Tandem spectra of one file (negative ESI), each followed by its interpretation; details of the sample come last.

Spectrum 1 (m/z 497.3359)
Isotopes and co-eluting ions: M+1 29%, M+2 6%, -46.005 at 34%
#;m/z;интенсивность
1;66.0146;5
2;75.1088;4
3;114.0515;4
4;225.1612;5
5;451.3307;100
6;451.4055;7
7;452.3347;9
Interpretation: Best ion formula, uncertain: C25H45N4O6-. Estimated probability 0.74. It comes off at 3.9 min. Collision energy 30.
Fragment ions: 225.1612 C12H21N2O2-; 451.3307 C24H43N4O4- loss of CH2O2

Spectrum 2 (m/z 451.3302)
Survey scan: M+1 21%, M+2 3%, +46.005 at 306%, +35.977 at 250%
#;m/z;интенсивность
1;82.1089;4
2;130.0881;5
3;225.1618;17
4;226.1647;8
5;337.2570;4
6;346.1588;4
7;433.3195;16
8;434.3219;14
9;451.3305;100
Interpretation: Best ion formula, uncertain: C24H43N4O4-. Estimated probability 0.63. It comes off at 3.9 min. Collision energy 30.
Fragment ions: 130.0881 C6H12NO2-; 225.1618 C12H21N2O2-; 433.3195 C24H41N4O3- loss of H2O; 451.3305 C24H43N4O4- precursor

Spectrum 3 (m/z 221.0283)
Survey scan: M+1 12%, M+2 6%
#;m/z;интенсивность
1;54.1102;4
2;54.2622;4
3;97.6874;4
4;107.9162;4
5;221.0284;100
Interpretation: Best ion formula, uncertain: C11H9O3S-. A better scan would help confirm this. It comes off at 4.0 min. Collision energy 30.

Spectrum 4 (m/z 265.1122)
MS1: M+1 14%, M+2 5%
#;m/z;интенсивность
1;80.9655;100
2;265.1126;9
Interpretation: Ion C11H21O5S-, likely [M-H]- of C11H22O5S; structure open. Estimated probability 0.79. It comes off at 4.0 min. Collision energy 30.
Fragment ions: 80.9655 HO3S-; 265.1126 C11H21O5S- precursor

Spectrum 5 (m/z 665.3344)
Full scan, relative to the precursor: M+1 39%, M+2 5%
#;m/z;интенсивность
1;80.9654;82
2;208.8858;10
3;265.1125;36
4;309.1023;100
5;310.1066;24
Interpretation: Ranked ion formulas (unconfirmed): C30H53N2O12S-, score 0.11; C28H58O13PS-, score 0.10. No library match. It comes off at 4.0 min. Collision energy 30.

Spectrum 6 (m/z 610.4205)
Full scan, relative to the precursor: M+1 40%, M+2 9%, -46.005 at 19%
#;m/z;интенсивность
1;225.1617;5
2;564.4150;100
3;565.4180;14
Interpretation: Best ion formula, uncertain: C31H56N5O7-. Estimated probability 0.80. It comes off at 4.0 min. Collision energy 30.
Fragment ions: 225.1617 C12H21N2O2-; 564.4150 C30H54N5O5- loss of CH2O2

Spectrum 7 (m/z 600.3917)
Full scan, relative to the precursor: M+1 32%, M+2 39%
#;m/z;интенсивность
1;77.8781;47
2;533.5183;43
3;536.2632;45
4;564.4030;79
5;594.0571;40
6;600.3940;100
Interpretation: Best ion formula, uncertain: C30H55ClN5O5-. Another ion of the same compound would help confirm this. Some main peaks are unassigned, so the spectrum may be mixed. It comes off at 4.0 min. Collision energy 30.

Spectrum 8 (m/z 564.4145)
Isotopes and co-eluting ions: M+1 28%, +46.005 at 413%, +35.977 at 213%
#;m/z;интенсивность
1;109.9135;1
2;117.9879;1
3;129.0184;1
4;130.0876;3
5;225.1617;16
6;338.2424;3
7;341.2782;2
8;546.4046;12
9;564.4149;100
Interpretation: Ion C30H54N5O5-, likely [M-H]- of C30H55N5O5; structure open. Estimated probability 0.74. It comes off at 4.0 min. Collision energy 30.
Fragment ions: 130.0876 C6H12NO2-; 225.1617 C12H21N2O2-; 338.2424 C13H32N5O5-; 546.4046 C30H52N5O4- loss of H2O; 564.4149 C30H54N5O5- precursor
Candidates for C30H55N5O5 [M-H]-, with the chance of each: Cyclo-(L-Ile-Leu-Leu-Leu-Leu), CCC(C)C1NC(=O)C(CC(C)C)NC(=O)C(CC(C)C)NC(=O)C(CC(C)C)NC(=O)C(CC(C)C)NC1=O 0.26; Viscumamide, CCC(C)C1NC(=O)C(CC(C)C)NC(=O)C(C(C)CC)NC(=O)C(CC(C)C)NC(=O)C(CC(C)C)NC1=O 0.12; Clavatustide C, CCC(C)C1NC(=O)C(CC(C)C)NC(=O)C(CC(C)C)NC(=O)C(CC(C)C)NC(=O)C(C(C)CC)NC1=O 0.09; CC(C)CC1NC(=O)C(CC(C)C)NC(=O)C(CC(C)C)NC(=O)C(CC(C)C)NC(=O)C(CC(C)C)NC1=O 0.07; something else 0.46

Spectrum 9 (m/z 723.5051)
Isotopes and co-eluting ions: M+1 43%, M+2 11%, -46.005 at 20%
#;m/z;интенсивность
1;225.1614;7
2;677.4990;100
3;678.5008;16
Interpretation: Best ion formula, uncertain: C37H67N6O8-. Another ion of the same compound would help confirm this. Estimated probability 0.72. It comes off at 4.1 min. Collision energy 30.
Fragment ions: 225.1614 C12H21N2O2-; 677.4990 C36H65N6O6- loss of CH2O2

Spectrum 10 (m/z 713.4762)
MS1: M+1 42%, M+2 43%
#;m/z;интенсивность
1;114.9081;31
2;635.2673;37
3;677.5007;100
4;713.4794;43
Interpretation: Best ion formula, uncertain: C36H66ClN6O6-. Another ion of the same compound would help confirm this. Estimated probability 0.71. It comes off at 4.1 min. Collision energy 30.
Fragment ions: 677.5007 C36H65N6O6- loss of HCl; 713.4794 C36H66ClN6O6- precursor

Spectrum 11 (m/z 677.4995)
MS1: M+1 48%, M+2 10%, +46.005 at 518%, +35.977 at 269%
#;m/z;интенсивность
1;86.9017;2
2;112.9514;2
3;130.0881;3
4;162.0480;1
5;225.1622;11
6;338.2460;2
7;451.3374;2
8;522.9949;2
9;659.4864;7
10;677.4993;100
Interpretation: Best ion formula, uncertain: C36H65N6O6-. Estimated probability 0.74. It comes off at 4.1 min. Collision energy 30.
Fragment ions: 130.0881 C6H12NO2-; 225.1622 C12H21N2O2-; 338.2460 C18H32N3O3-; 659.4864 C36H63N6O5- loss of H2O; 677.4993 C36H65N6O6- precursor

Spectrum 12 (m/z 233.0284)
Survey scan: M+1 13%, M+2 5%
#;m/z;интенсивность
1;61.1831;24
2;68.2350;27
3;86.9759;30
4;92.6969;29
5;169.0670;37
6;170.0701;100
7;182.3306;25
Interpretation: Best ion formula, uncertain: C12H9O3S-. Some main peaks are unassigned, so the spectrum may be mixed. It comes off at 4.2 min. Collision energy 30.

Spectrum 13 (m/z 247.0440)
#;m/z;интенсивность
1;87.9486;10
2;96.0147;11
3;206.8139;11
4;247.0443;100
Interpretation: Composition C7H12NaO8-; not identified further. Another ion of the same compound would help confirm this. The spectrum may be mixed. It comes off at 4.2 min. Collision energy 30.

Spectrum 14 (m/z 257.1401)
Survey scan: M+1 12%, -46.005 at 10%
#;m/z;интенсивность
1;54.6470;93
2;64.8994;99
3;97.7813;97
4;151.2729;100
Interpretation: Best ion formula, uncertain: C13H21O5-. Another ion of the same compound would help confirm this. Some main peaks are unassigned, so the spectrum may be mixed. It comes off at 4.2 min. Collision energy 30.

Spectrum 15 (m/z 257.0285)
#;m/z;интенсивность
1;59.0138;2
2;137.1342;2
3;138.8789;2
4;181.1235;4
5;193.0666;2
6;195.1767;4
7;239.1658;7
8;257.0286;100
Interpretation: Formula: undetermined. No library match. The spectrum may be mixed. It comes off at 4.2 min. Collision energy 30.

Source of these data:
Mass spectrometer: Thermo Orbitrap Exploris 120
Treatment: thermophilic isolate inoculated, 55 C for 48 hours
Method: negative ion mode
Group: thermophile
Strain: isolate FR1
Material: sterilized milk culture
Sample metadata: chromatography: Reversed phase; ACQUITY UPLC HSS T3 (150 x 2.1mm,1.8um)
Study: Community structure and metabolite profiles of psychrophiles and thermophiles in bovine raw milk from arid inland areas
Repository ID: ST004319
